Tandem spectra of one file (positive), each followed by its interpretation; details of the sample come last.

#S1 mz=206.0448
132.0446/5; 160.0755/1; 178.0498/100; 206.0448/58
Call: [M+H]+ of C10H7NO4; best candidate, uncertain: xanthurenic acid, O=C(O)c1cc(O)c2cccc(O)c2n1. (p = 0.58). Energy setting: 27.5.
Candidates for C10H7NO4 [M+H]+, with the chance of each: 58% xanthurenic acid, O=C(O)c1cc(O)c2cccc(O)c2n1 | 5% 6-hydroxykynurenic acid, O=C(O)c1cc(=O)c2cc(O)ccc2[nH]1 | 37% something else
Peak assignments: m/z 132.0446 C8H6NO+ (C2H2O3 lost) | m/z 178.0498 C9H8NO3+ (CO lost) | m/z 206.0448 C10H8NO4+ (precursor)

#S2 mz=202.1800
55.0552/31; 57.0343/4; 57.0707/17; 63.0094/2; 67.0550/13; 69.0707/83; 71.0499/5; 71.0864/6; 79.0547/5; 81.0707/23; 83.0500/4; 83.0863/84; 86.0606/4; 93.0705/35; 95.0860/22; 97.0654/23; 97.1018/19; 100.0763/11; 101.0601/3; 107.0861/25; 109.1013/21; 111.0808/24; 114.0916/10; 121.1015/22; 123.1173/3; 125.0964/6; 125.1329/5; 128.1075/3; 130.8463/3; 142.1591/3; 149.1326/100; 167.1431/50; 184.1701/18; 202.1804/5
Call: Likely formula C11H23NO2 ([M+H]+, ion C11H24NO2+). (p = 0.81). Energy setting: 27.5.
Candidates for C11H23NO2 [M+H]+, with the chance of each: 12% 11-hydroxyundecanamide, NC(=O)CCCCCCCCCCO | 11% 3-hydroxyundecanamide, CCCCCCCCC(O)CC(N)=O | 5% 11-aminoundecanoicacid, NCCCCCCCCCCC(=O)O | 72% something else
Peak assignments: m/z 55.0552 C4H7+ (C7H17NO2 lost) | m/z 57.0343 C3H5O+ (C8H19NO lost) | m/z 57.0707 C4H9+ (C7H15NO2 lost) | m/z 67.0550 C5H7+ (C6H17NO2 lost) | m/z 69.0707 C5H9+ (C6H15NO2 lost) | m/z 71.0499 C4H7O+ (C7H17NO lost) | m/z 71.0864 C5H11+ (C6H13NO2 lost) | m/z 79.0547 C6H7+ (C5H17NO2 lost) | m/z 81.0707 C6H9+ (C5H15NO2 lost) | m/z 83.0500 C5H7O+ (C6H17NO lost) | m/z 83.0863 C6H11+ (C5H13NO2 lost) | m/z 86.0606 C4H8NO+ (C7H16O lost) | m/z 93.0705 C7H9+ (C4H15NO2 lost) | m/z 95.0860 C7H11+ (C4H13NO2 lost) | m/z 97.0654 C6H9O+ (C5H15NO lost) | m/z 97.1018 C7H13+ (C4H11NO2 lost) | m/z 100.0763 C5H10NO+ (C6H14O lost) | m/z 107.0861 C8H11+ (C3H13NO2 lost) | m/z 109.1013 C8H13+ (C3H11NO2 lost) | m/z 111.0808 C7H11O+ (C4H13NO lost) | m/z 114.0916 C6H12NO+ (C5H12O lost) | m/z 121.1015 C9H13+ (C2H11NO2 lost) | m/z 125.0964 C8H13O+ (C3H11NO lost) | m/z 125.1329 C9H17+ (C2H7NO2 lost) | m/z 149.1326 C11H17+ (2 H2O + NH3 lost) | m/z 167.1431 C11H19O+ (H2O + NH3 lost) | m/z 184.1701 C11H22NO+ (H2O lost) | m/z 202.1804 C11H24NO2+ (precursor)

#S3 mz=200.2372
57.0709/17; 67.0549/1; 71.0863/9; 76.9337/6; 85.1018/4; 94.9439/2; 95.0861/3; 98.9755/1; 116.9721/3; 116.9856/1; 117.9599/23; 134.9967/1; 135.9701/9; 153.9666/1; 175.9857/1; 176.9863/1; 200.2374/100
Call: Tentative composition C13H30N+. This spectrum alone may not be enough to confirm it. Energy setting: 27.5.

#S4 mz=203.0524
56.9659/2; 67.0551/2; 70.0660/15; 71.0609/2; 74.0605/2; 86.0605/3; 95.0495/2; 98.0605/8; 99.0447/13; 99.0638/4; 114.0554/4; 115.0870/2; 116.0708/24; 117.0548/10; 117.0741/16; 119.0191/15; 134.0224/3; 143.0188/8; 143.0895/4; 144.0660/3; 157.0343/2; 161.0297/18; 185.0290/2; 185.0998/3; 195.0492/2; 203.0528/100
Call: By mass alone: 117.0548 C5H9O3+, 98.0605 C5H8NO+. No formula scored well. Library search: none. Energy setting: 27.5.

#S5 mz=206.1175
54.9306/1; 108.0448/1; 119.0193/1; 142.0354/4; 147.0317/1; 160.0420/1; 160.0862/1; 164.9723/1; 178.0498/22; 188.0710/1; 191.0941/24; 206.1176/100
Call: Likely formula C12H15NO2 ([M+H]+, ion C12H16NO2+). Energy setting: 27.5.

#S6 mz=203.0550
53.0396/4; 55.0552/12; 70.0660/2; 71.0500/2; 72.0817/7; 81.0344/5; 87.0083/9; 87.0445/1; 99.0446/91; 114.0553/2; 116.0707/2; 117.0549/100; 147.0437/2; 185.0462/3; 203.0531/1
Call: Likely formula C8H10O6 ([M+H]+, ion C8H11O6+). (p = 0.88). Energy setting: 27.5.
Peak assignments: m/z 55.0552 C4H7+ (C4H4O6 lost) | m/z 81.0344 C5H5O+ (C3H6O5 lost) | m/z 87.0083 C3H3O3+ (C5H8O3 lost) | m/z 99.0446 C5H7O2+ (C3H4O4 lost) | m/z 117.0549 C5H9O3+ (C3H2O3 lost) | m/z 203.0531 C8H11O6+ (precursor)

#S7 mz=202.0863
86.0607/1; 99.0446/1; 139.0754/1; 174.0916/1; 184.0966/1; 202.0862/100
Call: Likely formula C12H11NO2 ([M+H]+, ion C12H12NO2+). (p = 0.74). Energy setting: 27.5.
Candidates, with the chance of each: 7% 5,6,7,8-tetrahydropyrano[3,2-f]indole-3-carbaldehyde, O=CC1=COC2=CC3=C(CCN3)CC2=C1 as [M+H]+ | 3% COc1ccc2[nH]c(C)c(CC(=O)O)c2c1 as [M+H-H2O]+ | 90% something else
Peak assignments: m/z 86.0607 C4H8NO+ (C8H4O lost) | m/z 99.0446 C5H7O2+ (C7H5N lost) | m/z 174.0916 C11H12NO+ (CO lost) | m/z 202.0862 C12H12NO2+ (precursor)

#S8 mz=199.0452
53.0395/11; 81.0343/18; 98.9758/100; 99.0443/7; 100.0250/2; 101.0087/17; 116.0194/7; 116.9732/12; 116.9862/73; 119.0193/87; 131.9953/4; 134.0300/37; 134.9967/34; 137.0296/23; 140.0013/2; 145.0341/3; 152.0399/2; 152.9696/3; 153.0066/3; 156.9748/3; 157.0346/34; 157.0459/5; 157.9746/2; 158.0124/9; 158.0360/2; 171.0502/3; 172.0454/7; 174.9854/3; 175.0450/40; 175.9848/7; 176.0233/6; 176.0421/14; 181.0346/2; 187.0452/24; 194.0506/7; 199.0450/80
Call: Precursor loses C2H2O to 157.0346. No formula scored well. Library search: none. Energy setting: 27.5.

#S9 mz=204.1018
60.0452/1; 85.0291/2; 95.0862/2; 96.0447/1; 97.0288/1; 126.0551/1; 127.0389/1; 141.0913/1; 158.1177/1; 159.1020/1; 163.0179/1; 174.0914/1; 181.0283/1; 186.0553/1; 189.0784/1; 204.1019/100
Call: Likely formula C12H13NO2 ([M+H]+, ion C12H14NO2+). (p = 0.81). Energy setting: 27.5.
Peak assignments: m/z 60.0452 C2H6NO+ (C10H8O lost) | m/z 85.0291 C4H5O2+ (C8H9N lost) | m/z 95.0862 C7H11+ (C5H3NO2 lost) | m/z 96.0447 C5H6NO+ (C7H8O lost) | m/z 97.0288 C5H5O2+ (C7H9N lost) | m/z 126.0551 C6H8NO2+ (C6H6 lost) | m/z 174.0914 C11H12NO+ (CH2O lost) | m/z 189.0784 C11H11NO2+• | m/z 204.1019 C12H14NO2+ (precursor)

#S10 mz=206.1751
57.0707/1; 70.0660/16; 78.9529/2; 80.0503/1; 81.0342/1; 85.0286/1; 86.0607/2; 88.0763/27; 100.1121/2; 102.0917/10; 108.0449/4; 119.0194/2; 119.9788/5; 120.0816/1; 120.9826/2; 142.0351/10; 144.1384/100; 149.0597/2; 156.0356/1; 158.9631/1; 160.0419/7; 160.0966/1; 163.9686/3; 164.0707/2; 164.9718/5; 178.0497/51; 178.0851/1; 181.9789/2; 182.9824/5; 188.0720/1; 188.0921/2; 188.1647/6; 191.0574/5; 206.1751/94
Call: Likely formula C10H23NO3 ([M+H]+, ion C10H24NO3+). (p = 0.85). Energy setting: 27.5.
Peak assignments: m/z 70.0660 C4H8N+ (C6H16O3 lost) | m/z 88.0763 C4H10NO+ (C6H14O2 lost) | m/z 102.0917 C5H12NO+ (C5H12O2 lost) | m/z 144.1384 C8H18NO+ (C2H6O2 lost) | m/z 188.1647 C10H22NO2+ (H2O lost) | m/z 206.1751 C10H24NO3+ (precursor)

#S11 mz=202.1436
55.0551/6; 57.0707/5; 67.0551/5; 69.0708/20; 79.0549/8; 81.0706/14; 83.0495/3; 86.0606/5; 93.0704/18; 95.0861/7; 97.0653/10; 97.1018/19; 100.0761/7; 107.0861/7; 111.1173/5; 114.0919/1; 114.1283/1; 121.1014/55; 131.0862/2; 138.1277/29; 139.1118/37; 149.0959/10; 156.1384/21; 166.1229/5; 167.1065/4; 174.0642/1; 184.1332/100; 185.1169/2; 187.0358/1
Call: [M+H]+ of C10H19NO3; best candidate, uncertain: 10-amino-10-oxodecanoic acid, NC(=O)CCCCCCCCC(=O)O. Likely class: Fatty Acyls. (p = 0.61). Energy setting: 27.5.
Candidates for C10H19NO3 [M+H]+, with the chance of each: 61% 10-amino-10-oxodecanoic acid, NC(=O)CCCCCCCCC(=O)O | 8% 8-amino-3,6-dimethyl-8-oxooctanoic acid, CC(CCC(C)CC(=O)O)CC(N)=O | 31% something else
Peak assignments: m/z 55.0551 C4H7+ (C6H13NO3 lost) | m/z 57.0707 C4H9+ (C6H11NO3 lost) | m/z 67.0551 C5H7+ (C5H13NO3 lost) | m/z 69.0708 C5H9+ (C5H11NO3 lost) | m/z 79.0549 C6H7+ (C4H13NO3 lost) | m/z 81.0706 C6H9+ (C4H11NO3 lost) | m/z 86.0606 C4H8NO+ (C6H12O2 lost) | m/z 93.0704 C7H9+ (C3H11NO3 lost) | m/z 95.0861 C7H11+ (C3H9NO3 lost) | m/z 97.0653 C6H9O+ (C4H11NO2 lost) | m/z 97.1018 C7H13+ (C3H7NO3 lost) | m/z 100.0761 C5H10NO+ (C5H10O2 lost) | m/z 107.0861 C8H11+ (C2H9NO3 lost) | m/z 111.1173 C8H15+ (C2H5NO3 lost) | m/z 121.1014 C9H13+ (CH7NO3 lost) | m/z 138.1277 C9H16N+ (CH2O2 + H2O lost) | m/z 139.1118 C9H15O+ (CH5NO2 lost) | m/z 149.0959 C10H13O+ (2 H2O + NH3 lost) | m/z 156.1384 C9H18NO+ (CH2O2 lost) | m/z 166.1229 C10H16NO+ (2 H2O lost) | m/z 167.1065 C10H15O2+ (H2O + NH3 lost) | m/z 184.1332 C10H18NO2+ (H2O lost)

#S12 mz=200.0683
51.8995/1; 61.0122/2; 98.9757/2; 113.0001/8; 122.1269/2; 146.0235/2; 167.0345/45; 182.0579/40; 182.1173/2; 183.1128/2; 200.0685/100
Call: Precursor loses H2O to 182.0579. Candidate ion formulas, none certain: C10H11NNaO2+ 0.20. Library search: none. Energy setting: 27.5.

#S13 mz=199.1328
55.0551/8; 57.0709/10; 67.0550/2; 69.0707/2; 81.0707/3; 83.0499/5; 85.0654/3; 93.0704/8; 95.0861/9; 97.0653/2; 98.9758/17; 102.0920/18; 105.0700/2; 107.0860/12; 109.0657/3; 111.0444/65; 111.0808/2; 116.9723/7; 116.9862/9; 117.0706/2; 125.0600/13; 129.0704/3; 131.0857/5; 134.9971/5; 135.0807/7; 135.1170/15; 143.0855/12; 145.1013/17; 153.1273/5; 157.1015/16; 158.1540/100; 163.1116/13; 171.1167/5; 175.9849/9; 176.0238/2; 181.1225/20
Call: Likely formula C11H18O3 ([M+H]+, ion C11H19O3+). Energy setting: 27.5.

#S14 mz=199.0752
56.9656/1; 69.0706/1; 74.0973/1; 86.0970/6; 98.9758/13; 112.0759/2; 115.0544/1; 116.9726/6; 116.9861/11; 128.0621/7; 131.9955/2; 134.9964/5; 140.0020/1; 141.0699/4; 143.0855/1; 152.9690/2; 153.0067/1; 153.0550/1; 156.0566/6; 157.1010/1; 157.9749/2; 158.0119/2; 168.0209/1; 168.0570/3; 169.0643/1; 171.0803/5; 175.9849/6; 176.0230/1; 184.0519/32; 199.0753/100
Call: Precursor loses CO to 171.0803. By mass alone: 141.0699 C11H9+. No formula scored well. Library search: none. Energy setting: 27.5.

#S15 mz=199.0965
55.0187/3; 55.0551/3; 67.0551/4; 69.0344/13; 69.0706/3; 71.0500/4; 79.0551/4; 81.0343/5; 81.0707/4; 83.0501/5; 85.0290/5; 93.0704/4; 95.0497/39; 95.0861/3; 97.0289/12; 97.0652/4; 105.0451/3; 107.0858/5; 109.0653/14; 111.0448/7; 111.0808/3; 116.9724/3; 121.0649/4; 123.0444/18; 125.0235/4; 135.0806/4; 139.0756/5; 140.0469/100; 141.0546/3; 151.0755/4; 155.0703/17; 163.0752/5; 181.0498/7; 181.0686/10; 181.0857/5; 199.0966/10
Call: Tentative composition C10H15O4+. This spectrum alone may not be enough to confirm it. (p = 0.71). Energy setting: 27.5.
Peak assignments: m/z 67.0551 C5H7+ (C5H8O4 lost) | m/z 69.0344 C4H5O+ (C6H10O3 lost) | m/z 79.0551 C6H7+ (C4H8O4 lost) | m/z 81.0343 C5H5O+ (C5H10O3 lost) | m/z 81.0707 C6H9+ (C4H6O4 lost) | m/z 83.0501 C5H7O+ (C5H8O3 lost) | m/z 85.0290 C4H5O2+ (C6H10O2 lost) | m/z 93.0704 C7H9+ (C3H6O4 lost) | m/z 95.0497 C6H7O+ (C4H8O3 lost) | m/z 97.0289 C5H5O2+ (C5H10O2 lost) | m/z 97.0652 C6H9O+ (C4H6O3 lost) | m/z 107.0858 C8H11+ (C2H4O4 lost) | m/z 109.0653 C7H9O+ (C3H6O3 lost) | m/z 111.0448 C6H7O2+ (C4H8O2 lost) | m/z 123.0444 C7H7O2+ (C3H8O2 lost) | m/z 139.0756 C8H11O2+ (C2H4O2 lost) | m/z 140.0469 C7H8O3+• | m/z 151.0755 C9H11O2+ (CH4O2 lost) | m/z 155.0703 C8H11O3+ (C2H4O lost) | m/z 163.0752 C10H11O2+ (2 H2O lost) | m/z 181.0857 C10H13O3+ (H2O lost) | m/z 199.0966 C10H15O4+ (precursor)

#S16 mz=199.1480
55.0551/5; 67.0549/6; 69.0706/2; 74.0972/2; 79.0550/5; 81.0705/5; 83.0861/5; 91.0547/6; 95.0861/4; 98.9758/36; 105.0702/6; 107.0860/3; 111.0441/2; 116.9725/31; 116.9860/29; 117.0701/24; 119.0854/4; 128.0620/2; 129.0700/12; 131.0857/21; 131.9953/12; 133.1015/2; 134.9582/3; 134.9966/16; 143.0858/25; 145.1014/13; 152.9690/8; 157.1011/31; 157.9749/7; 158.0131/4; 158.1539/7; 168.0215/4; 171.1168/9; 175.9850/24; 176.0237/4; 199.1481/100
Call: Tentative composition C15H19+. Energy setting: 27.5.

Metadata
Study organism: Coptis chinensis
Mass spectrometer: Q Exactive
Dataset: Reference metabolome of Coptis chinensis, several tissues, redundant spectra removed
